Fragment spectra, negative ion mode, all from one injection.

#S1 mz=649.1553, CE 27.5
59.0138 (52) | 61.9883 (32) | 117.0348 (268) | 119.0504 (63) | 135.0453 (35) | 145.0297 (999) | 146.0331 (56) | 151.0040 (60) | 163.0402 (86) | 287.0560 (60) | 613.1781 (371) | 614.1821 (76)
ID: Tentatively CC(=O)OCC1OC(OC2(COC(C)=O)OC(CO)C(O)C2OC(=O)C=Cc2ccc(O)cc2)C(O)C(O)C1OC(C)=O or a related isomer (C27H34O16, [M+Cl]-).
Annotated peaks: 59.0138 C2H3O2-; 117.0348 C8H5O-; 119.0504 C8H7O-; 145.0297 C9H5O2-; 163.0402 C9H7O3-; 287.0560 C15H11O6-; 613.1781 C27H33O16- (loss of HCl)

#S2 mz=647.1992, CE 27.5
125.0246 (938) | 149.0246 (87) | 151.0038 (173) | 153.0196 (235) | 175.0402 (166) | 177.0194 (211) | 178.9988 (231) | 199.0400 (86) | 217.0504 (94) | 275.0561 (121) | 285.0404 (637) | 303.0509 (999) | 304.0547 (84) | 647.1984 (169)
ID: Small ions: 125.0246 C6H5O3-.

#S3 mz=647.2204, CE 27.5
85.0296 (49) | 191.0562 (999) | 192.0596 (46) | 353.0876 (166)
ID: Likely formula C28H40O17 ([M-H]-, ion C28H39O17-).
Annotated peaks: 85.0296 C4H5O2-; 191.0562 C7H11O6-; 353.0876 C16H17O9-

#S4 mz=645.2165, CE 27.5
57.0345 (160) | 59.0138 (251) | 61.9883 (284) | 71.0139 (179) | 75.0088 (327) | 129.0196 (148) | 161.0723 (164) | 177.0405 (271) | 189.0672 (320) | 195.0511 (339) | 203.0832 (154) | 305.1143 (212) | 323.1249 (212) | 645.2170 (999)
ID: Small ions: 129.0196 C5H5O4-, 75.0088 C2H3O3-, 71.0139 C3H3O2-, 59.0138 C2H3O2-, 57.0345 C3H5O-.

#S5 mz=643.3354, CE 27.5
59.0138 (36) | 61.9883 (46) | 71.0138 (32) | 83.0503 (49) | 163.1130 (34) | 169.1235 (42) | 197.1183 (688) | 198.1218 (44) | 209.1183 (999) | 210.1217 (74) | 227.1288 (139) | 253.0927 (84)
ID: Likely formula C32H52O13 ([M-H]-, ion C32H51O13-).
Annotated peaks: 83.0503 C5H7O-; 169.1235 C10H17O2-; 197.1183 C11H17O3-; 209.1183 C12H17O3-; 227.1288 C12H19O4-; 253.0927 C9H17O8-

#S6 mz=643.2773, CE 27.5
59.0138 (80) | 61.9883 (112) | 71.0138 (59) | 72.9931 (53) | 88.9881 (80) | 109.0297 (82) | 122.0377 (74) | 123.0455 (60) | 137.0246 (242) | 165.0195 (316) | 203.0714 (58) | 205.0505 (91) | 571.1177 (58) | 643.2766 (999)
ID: Tentative composition C34H43O12-.
Annotated peaks: 59.0138 C2H3O2-; 71.0138 C3H3O2-; 72.9931 C2HO3-; 88.9881 C2HO4-; 109.0297 C6H5O2-; 122.0377 C7H6O2-•; 123.0455 C7H7O2-; 137.0246 C7H5O3-; 165.0195 C8H5O4-; 203.0714 C12H11O3-; 205.0505 C11H9O4-; 643.2766 C34H43O12- precursor

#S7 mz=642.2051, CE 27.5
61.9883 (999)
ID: Tentative formulas, best first: C28H36NO16- (score 0.53, explains 100%).

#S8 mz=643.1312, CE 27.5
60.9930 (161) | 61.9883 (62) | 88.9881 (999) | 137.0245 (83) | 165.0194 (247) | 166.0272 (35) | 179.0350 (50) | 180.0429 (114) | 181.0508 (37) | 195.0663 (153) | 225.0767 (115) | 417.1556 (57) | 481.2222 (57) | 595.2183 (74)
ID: Tentative formulas, best first: C30H27O16- (score 0.50, explains 87%).

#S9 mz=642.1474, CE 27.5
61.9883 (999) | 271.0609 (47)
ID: Tentative formulas, best first: C30H28NO15- (score 0.39, explains 100%).

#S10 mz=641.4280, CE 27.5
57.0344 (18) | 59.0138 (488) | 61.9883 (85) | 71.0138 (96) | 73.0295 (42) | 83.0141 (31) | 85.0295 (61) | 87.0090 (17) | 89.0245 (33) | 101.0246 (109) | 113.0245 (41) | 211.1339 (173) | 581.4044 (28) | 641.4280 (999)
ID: Tentative formulas, best first: C35H61O10- (score 0.55, explains 90%); C34H62N2O7P- (score 0.26, explains 96%); C36H57N4O6- (score 0.19, explains 93%). If C35H61O10-: assigned ions: 581.4044 C33H57O8-, 211.1339 C12H19O3-, 113.0245 C5H5O3-, 101.0246 C4H5O3-, 89.0245 C3H5O3-, 85.0295 C4H5O2-, 83.0141 C4H3O2-, 73.0295 C3H5O2-, 71.0138 C3H3O2-, 59.0138 C2H3O2-.

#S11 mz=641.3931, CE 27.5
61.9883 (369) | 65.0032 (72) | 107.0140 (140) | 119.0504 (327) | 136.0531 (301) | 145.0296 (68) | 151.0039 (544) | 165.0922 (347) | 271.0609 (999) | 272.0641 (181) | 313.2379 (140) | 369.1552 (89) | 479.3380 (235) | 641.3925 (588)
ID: No annotation.

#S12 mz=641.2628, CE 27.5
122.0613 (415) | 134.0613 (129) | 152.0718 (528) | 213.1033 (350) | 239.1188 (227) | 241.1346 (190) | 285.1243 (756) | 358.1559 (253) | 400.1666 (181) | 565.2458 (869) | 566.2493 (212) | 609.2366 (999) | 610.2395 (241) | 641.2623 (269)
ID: Tentatively Ep-PxB-6, C=CC1=C(C)C(=Cc2[nH]c(C3c4[nH]c(Cc5[nH]c(C=O)c(C)c5CCO)c(C)c4C(=O)C3C(=O)OC)c(CCC(=O)O)c2C)NC1=O or a related isomer (C35H38N4O8, [M-H]-). Class: Tetrapyrroles and derivatives.
Possible structures for C35H38N4O8 [M-H]- (probability): Ep-PxB-6, C=CC1=C(C)C(=Cc2[nH]c(C3c4[nH]c(Cc5[nH]c(C=O)c(C)c5CCO)c(C)c4C(=O)C3C(=O)OC)c(CCC(=O)O)c2C)NC1=O: 27%; not listed: 73%
Annotated peaks: 122.0613 C7H8NO-; 134.0613 C8H8NO-; 152.0718 C8H10NO2-; 213.1033 C13H13N2O-; 239.1188 C15H15N2O-; 241.1346 C15H17N2O-; 285.1243 C16H17N2O3-; 358.1559 C22H20N3O2-; 400.1666 C24H22N3O3-; 565.2458 C33H33N4O5- (loss of C2H4O3); 609.2366 C34H33N4O7- (loss of CH4O); 641.2623 C35H37N4O8- precursor

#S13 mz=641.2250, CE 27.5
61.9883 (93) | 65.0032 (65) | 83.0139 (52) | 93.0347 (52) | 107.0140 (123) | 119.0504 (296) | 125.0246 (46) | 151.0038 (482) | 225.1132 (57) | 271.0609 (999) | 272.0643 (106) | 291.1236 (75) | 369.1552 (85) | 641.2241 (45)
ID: Tentative composition C33H37O13-.
Possible structures for C33H38O13 [M-H]- (probability): CC(O)C=CCC1C(=O)CCC1CC(=O)OCC1OC(Oc2cc(O)c3c(c2)OC(c2ccc(O)cc2)CC3=O)C(O)C(O)C1O: 21%; not listed: 79%
Annotated peaks: 65.0032 C4HO-; 83.0139 C4H3O2-; 93.0347 C6H5O-; 119.0504 C8H7O-; 125.0246 C6H5O3-; 225.1132 C12H17O4-; 271.0609 C15H11O5-; 291.1236 C16H19O5-; 369.1552 C18H25O8-; 641.2241 C33H37O13- precursor

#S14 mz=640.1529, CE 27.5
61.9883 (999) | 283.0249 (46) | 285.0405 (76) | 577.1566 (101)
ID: Tentative formulas, best first: C27H30NO17- (score 0.58, explains 94%).

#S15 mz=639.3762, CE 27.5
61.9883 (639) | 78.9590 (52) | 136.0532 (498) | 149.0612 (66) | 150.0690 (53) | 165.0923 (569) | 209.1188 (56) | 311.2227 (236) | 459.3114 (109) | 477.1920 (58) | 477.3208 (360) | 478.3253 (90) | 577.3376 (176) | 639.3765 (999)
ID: Not annotated.

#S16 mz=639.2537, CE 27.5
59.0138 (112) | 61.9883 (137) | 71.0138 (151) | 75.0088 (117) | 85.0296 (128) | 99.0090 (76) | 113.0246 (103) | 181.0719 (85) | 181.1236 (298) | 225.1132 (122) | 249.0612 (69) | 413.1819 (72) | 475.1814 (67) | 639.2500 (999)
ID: Small ions: 113.0246 C5H5O3-, 99.0090 C4H3O3-, 85.0296 C4H5O2-, 75.0088 C2H3O3-, 71.0138 C3H3O2-, 59.0138 C2H3O2-.

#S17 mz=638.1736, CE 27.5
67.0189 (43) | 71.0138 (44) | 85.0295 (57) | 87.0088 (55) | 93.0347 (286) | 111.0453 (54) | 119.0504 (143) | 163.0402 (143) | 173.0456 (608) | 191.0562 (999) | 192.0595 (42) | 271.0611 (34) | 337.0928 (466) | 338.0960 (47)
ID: Tentative composition C28H32NO16-.
Annotated peaks: 67.0189 C4H3O-; 71.0138 C3H3O2-; 85.0295 C4H5O2-; 87.0088 C3H3O3-; 93.0347 C6H5O-; 111.0453 C6H7O2-; 119.0504 C8H7O-; 163.0402 C9H7O3-; 173.0456 C7H9O5-; 191.0562 C7H11O6-; 337.0928 C16H17O8-

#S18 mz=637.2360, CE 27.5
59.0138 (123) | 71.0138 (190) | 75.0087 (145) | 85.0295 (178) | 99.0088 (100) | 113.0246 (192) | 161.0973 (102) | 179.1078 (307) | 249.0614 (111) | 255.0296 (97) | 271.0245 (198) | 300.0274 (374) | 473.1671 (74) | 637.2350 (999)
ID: Small ions: 113.0246 C5H5O3-, 99.0088 C4H3O3-, 85.0295 C4H5O2-, 75.0087 C2H3O3-, 71.0138 C3H3O2-, 59.0138 C2H3O2-. Tentative formulas, best first: C27H41O17- (score 0.47, explains 97%).

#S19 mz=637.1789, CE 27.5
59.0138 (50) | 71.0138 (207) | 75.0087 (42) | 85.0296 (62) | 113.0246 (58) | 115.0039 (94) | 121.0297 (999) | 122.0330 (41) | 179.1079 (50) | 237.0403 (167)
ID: Small ions: 115.0039 C4H3O4-, 113.0246 C5H5O3-, 85.0296 C4H5O2-, 71.0138 C3H3O2-.

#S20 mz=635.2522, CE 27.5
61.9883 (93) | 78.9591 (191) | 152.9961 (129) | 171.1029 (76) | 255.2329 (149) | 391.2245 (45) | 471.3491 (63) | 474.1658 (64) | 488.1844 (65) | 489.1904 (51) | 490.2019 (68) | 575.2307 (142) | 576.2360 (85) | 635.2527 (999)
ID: Composition C36H35N4O7-; not identified further. Class: Tetrapyrroles and derivatives.
Annotated peaks: 171.1029 C9H15O3-; 474.1658 C26H24N3O6- (loss of C10H11NO); 490.2019 C32H28NO4- (loss of C4H7N3O3); 575.2307 C34H31N4O5- (loss of C2H4O2); 576.2360 C34H32N4O5-•; 635.2527 C36H35N4O7- precursor

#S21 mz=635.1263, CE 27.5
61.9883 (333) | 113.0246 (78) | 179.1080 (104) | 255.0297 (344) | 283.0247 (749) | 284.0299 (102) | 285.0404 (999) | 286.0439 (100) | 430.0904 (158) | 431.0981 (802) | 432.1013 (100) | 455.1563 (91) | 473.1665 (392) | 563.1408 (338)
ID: Tentative composition C28H27O17-.
Annotated peaks: 113.0246 C5H5O3-; 179.1080 C11H15O2-; 285.0404 C15H9O6-; 430.0904 C21H18O10-•; 431.0981 C21H19O10-; 563.1408 C26H27O14- (loss of C2O3)

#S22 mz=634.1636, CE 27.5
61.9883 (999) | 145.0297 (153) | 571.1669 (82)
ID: Tentative formulas, best first: C25H32NO18- (score 0.37, explains 95%).

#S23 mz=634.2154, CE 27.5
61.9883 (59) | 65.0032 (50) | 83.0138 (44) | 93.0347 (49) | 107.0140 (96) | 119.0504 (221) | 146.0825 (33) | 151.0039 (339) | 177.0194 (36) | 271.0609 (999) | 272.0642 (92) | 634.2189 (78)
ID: Tentative formulas, best first: C30H36NO14- (score 0.26, explains 100%).

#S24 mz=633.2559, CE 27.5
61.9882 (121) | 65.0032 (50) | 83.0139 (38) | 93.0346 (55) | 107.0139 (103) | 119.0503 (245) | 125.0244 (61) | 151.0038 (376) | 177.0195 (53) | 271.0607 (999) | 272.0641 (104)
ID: Small ions: 125.0244 C6H5O3-, 93.0346 C6H5O-.

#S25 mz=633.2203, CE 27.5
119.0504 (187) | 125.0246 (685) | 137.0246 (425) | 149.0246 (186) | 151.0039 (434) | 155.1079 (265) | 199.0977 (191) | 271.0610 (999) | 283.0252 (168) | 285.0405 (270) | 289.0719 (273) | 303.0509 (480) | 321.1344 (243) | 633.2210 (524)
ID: Small ions: 155.1079 C9H15O2-, 125.0246 C6H5O3-. Tentative formulas, best first: C31H37O14- (score 0.33, explains 96%).

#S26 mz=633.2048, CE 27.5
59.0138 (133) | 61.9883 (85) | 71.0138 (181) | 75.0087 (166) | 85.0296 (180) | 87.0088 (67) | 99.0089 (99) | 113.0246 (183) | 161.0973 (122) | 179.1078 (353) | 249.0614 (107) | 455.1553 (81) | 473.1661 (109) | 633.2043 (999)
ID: Small ions: 113.0246 C5H5O3-, 99.0089 C4H3O3-, 87.0088 C3H3O3-, 85.0296 C4H5O2-, 75.0087 C2H3O3-, 71.0138 C3H3O2-, 59.0138 C2H3O2-. Tentative formulas, best first: C28H33N4O13- (score 0.09, explains 100%).

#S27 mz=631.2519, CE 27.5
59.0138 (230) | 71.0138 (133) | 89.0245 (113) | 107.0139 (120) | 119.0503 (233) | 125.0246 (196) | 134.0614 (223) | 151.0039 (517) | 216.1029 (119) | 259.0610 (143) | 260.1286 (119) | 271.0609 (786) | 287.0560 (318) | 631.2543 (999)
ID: Small ions: 125.0246 C6H5O3-, 89.0245 C3H5O3-, 71.0138 C3H3O2-, 59.0138 C2H3O2-.

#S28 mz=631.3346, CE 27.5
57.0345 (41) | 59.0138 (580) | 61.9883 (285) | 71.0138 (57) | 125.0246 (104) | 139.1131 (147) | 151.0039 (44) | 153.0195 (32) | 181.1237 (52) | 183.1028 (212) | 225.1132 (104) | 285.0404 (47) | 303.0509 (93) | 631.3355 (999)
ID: Small ions: 139.1131 C9H15O-, 125.0246 C6H5O3-, 71.0138 C3H3O2-, 59.0138 C2H3O2-, 57.0345 C3H5O-. Tentative formulas, best first: C32H47N4O9- (score 0.41, explains 100%); C30H52N2O10P- (score 0.33, explains 97%).

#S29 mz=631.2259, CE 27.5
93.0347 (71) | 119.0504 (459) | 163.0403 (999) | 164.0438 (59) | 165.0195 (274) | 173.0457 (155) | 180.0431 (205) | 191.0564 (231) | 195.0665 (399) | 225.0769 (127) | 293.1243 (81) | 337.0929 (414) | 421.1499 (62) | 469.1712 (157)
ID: Small ions: 173.0457 C7H9O5-, 93.0347 C6H5O-.
